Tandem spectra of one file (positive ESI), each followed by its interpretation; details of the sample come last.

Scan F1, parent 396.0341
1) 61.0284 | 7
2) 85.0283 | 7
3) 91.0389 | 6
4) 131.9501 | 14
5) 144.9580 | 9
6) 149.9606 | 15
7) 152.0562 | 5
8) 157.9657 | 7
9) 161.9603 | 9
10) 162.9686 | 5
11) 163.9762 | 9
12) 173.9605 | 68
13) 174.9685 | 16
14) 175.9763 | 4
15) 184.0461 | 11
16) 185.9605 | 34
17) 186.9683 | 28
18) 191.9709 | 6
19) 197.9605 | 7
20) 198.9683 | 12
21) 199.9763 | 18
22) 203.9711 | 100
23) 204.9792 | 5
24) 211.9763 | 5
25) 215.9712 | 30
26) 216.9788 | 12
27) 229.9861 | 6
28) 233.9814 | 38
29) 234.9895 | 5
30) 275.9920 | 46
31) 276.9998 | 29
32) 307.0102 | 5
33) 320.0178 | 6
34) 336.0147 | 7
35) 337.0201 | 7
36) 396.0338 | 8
Reads as inorganic or metal-containing ion. (p = 0.80). Retention time: 77 s.

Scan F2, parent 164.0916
1) 55.9346 | 13
2) 71.9292 | 5
3) 73.0283 | 8 C3H5O2+ (C3H9NO2 lost)
4) 74.0600 | 7 C3H8NO+ (C3H6O3 lost)
5) 90.9474 | 8
6) 100.0754 | 5 C5H10NO+ (CH2O2 + H2O lost)
7) 105.9345 | 11
8) 108.9582 | 5
9) 116.0704 | 22 C5H10NO2+ (CH4O2 lost)
10) 116.9515 | 7
11) 117.9595 | 5
12) 118.0860 | 92 C5H12NO2+ (CH2O2 lost)
13) 118.9672 | 22
14) 119.9750 | 25
15) 123.9451 | 21
16) 125.9606 | 5
17) 134.9620 | 10
18) 135.9699 | 6
19) 136.9528 | 4
20) 146.0809 | 10 C6H12NO3+ (H2O lost)
21) 147.9624 | 5
22) 164.0915 | 100 precursor
Tentatively Bicine, O=C(O)CN(CCO)CCO (C6H13NO4, [M+H]+). (p = 0.58). Retention time: 78 s.
Ranked candidates for C6H13NO4 [M+H]+: 0.58 Bicine, O=C(O)CN(CCO)CCO | 0.42 none of these

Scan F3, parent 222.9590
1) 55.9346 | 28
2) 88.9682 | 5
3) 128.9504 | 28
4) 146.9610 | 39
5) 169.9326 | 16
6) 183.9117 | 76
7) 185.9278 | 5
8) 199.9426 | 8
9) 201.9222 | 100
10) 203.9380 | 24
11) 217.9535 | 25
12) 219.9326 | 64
Reads as inorganic or metal-containing ion. (p = 0.65). Retention time: 81 s.

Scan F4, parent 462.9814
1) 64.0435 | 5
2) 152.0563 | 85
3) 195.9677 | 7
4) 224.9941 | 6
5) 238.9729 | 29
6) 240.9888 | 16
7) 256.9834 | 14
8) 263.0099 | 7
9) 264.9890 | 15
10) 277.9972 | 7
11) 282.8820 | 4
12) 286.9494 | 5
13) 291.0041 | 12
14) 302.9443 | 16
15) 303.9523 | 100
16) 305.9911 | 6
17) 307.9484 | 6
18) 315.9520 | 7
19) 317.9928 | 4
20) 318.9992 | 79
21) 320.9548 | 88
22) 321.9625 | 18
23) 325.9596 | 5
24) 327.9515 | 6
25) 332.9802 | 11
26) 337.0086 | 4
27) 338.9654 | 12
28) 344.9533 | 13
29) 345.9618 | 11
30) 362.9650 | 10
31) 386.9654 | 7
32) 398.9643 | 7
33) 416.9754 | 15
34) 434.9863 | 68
Reads as inorganic or metal-containing ion. (p = 0.80). Retention time: 91 s.

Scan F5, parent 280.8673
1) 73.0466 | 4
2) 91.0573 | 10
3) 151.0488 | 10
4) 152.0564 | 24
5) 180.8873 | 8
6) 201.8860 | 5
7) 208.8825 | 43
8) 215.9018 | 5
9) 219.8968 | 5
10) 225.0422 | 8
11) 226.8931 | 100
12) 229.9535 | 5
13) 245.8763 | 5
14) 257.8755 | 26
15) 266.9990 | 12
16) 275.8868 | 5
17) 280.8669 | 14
Reads as inorganic or metal-containing ion. (p = 0.80). Retention time: 91 s.

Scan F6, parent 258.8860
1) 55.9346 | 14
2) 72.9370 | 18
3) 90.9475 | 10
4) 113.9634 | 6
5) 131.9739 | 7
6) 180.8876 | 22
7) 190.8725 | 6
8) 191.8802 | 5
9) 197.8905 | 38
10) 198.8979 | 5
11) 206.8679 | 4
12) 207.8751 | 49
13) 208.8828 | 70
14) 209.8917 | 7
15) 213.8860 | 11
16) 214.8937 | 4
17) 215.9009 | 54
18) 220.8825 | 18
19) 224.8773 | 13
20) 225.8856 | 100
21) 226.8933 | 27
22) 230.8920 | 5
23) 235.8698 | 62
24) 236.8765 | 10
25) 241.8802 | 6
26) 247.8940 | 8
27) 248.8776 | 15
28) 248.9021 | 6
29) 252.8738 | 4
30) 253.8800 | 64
Reads as inorganic or metal-containing ion. (p = 0.80). Retention time: 111 s.

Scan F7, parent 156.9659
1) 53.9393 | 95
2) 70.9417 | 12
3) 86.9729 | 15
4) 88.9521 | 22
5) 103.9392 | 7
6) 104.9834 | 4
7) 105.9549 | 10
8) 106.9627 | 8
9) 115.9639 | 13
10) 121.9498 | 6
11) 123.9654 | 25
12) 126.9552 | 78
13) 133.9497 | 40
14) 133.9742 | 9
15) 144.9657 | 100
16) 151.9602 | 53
Reads as inorganic or metal-containing ion. (p = 0.80). Retention time: 136 s.

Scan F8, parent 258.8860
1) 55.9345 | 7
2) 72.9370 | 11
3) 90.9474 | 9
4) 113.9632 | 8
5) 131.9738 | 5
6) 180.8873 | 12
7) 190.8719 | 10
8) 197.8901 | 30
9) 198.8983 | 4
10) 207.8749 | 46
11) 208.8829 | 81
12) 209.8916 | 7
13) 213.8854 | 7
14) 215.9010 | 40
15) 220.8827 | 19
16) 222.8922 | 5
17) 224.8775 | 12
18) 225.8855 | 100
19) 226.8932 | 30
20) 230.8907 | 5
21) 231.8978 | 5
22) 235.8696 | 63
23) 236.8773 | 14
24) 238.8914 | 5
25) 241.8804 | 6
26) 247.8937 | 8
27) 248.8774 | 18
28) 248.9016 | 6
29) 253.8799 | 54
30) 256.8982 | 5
Reads as inorganic or metal-containing ion. (p = 0.80). Retention time: 139 s.

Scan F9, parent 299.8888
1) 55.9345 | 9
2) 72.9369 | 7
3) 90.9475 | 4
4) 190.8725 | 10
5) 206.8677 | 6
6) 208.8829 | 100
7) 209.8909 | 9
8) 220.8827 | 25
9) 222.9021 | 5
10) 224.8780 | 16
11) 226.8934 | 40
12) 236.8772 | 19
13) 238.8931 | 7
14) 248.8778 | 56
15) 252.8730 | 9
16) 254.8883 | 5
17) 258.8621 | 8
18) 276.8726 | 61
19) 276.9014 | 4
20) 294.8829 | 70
Reads as inorganic or metal-containing ion. (p = 0.80). Retention time: 146 s.

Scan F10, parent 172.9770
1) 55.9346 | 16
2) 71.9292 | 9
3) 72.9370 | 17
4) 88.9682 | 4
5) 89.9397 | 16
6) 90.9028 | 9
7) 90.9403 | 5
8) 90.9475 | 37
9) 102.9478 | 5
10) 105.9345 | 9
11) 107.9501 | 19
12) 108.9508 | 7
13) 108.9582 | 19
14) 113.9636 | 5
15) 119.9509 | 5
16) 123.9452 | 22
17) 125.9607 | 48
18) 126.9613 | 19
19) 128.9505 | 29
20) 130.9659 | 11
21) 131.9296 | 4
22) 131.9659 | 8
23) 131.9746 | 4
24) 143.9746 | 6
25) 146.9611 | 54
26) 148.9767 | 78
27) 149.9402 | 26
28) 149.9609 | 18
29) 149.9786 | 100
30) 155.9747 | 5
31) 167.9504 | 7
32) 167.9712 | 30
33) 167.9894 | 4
Reads as inorganic or metal-containing ion. (p = 0.80). Retention time: 166 s.

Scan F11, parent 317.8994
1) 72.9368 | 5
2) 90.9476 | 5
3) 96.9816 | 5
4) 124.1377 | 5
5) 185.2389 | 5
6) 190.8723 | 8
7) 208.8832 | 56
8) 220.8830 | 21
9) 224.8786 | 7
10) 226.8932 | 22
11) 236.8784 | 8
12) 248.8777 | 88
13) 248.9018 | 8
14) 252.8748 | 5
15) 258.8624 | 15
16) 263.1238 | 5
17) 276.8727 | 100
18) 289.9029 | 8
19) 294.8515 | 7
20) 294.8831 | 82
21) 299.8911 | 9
Reads as inorganic or metal-containing ion. (p = 0.80). Retention time: 168 s.

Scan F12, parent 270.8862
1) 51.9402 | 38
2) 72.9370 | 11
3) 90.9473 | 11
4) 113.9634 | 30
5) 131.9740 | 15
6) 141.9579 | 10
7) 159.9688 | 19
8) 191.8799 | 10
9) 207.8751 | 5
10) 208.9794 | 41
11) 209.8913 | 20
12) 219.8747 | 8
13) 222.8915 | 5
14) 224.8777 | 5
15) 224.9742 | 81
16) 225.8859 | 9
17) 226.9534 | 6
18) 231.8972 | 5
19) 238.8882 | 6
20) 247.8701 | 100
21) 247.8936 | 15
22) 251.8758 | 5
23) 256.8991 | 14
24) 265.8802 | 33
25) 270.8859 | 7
Reads as inorganic or metal-containing ion. (p = 0.80). Retention time: 175 s.

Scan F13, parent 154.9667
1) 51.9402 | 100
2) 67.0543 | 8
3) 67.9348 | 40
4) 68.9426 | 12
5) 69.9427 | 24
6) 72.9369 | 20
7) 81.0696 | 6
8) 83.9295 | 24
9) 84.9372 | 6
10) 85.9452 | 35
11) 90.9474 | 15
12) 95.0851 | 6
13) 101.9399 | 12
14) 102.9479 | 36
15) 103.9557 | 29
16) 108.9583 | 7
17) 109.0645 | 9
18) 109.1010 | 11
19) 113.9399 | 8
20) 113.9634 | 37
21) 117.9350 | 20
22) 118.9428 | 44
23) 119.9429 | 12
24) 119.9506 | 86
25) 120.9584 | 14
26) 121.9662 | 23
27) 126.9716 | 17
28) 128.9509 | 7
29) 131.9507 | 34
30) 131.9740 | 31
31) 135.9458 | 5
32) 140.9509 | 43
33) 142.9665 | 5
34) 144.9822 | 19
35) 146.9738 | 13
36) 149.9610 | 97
Reads as inorganic or metal-containing ion. (p = 0.80). Retention time: 189 s.

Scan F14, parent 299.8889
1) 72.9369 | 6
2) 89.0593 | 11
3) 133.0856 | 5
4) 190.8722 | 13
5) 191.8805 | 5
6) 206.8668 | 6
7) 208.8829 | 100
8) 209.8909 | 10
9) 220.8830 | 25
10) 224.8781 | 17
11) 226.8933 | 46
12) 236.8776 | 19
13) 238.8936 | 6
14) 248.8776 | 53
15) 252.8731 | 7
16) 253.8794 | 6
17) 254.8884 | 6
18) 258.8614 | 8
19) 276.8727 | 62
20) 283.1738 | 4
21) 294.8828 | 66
Reads as inorganic or metal-containing ion. (p = 0.80). Retention time: 198 s.

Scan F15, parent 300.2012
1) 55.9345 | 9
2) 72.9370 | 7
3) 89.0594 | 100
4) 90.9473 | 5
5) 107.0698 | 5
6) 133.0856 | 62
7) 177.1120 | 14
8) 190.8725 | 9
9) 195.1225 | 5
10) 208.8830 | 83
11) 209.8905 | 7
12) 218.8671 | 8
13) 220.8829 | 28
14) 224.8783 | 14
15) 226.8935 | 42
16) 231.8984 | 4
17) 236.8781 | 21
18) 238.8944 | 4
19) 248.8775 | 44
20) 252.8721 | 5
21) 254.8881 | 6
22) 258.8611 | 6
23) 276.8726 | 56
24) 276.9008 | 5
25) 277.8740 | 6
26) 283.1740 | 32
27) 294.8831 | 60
Tentatively Hexaethylene glycol, OCCOCCOCCOCCOCCOCCO (C12H26O7, [M+NH4]+). Some main peaks are unassigned, so the spectrum may be mixed. Retention time: 208 s.

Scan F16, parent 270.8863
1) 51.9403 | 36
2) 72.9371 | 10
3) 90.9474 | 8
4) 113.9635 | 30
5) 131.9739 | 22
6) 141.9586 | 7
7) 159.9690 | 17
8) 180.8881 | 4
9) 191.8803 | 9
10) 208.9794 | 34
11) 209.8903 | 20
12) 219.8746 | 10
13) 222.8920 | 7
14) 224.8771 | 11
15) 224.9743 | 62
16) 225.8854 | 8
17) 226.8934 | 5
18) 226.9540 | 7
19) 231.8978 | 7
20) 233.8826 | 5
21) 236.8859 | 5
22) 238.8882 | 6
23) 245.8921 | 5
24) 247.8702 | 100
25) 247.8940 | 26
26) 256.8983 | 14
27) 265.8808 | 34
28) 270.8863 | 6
Reads as inorganic or metal-containing ion. (p = 0.80). Retention time: 214 s.

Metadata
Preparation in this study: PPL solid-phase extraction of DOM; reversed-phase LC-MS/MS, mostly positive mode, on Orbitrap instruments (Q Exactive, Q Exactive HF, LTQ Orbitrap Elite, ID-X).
Method: laboratory 16
Run type: pooled QC
Study: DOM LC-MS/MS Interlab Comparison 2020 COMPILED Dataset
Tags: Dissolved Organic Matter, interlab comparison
